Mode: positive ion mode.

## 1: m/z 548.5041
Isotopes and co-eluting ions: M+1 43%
54.9546;5
57.0710;9 <C4H9+>
69.0713;4
91.0043;4
107.0499;100 <C7H7O+>
145.0178;4
149.0603;51 <C9H9O2+>
163.1131;15 <C11H15O+>
167.0715;17 <C9H11O3+>
261.0829;4
301.7726;21
301.8163;14
419.3546;11 <C27H47O3+>
435.8559;4
516.2565;4
ID: [M+NH4]+ of C35H62O3; probably Irganox 1076, CCCCCCCCCCCCCCCCCCOC(=O)CCc1cc(C(C)(C)C)c(O)c(C(C)(C)C)c1 or a near isomer. Class: Fatty Acyls. Confidence 0.76. RT 540 s. Energy setting: 40.
Structure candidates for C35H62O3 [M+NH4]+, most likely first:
0.76 Irganox 1076, CCCCCCCCCCCCCCCCCCOC(=O)CCc1cc(C(C)(C)C)c(O)c(C(C)(C)C)c1
0.24 other

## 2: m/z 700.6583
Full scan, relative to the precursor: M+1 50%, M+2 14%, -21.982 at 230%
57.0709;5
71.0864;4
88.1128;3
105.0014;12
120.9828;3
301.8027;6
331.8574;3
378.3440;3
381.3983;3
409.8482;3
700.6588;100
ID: The ion is C44H87NNaO3+. This ion alone may not settle the call. RT 539 s. Energy setting: 40.

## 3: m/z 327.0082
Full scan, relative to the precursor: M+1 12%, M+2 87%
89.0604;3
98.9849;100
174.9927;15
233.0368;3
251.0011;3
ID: Tentative composition C9H19Cl3O4P+. RT 539 s. Energy setting: 40.

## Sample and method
Sample origin: Homo sapiens
Instrument: Thermo Q Exactive HF hybrid Orbitrap
Material: A549 cells
Time: 4 days
Strain: A549
Treatment: mock infection (DMEM only)
Data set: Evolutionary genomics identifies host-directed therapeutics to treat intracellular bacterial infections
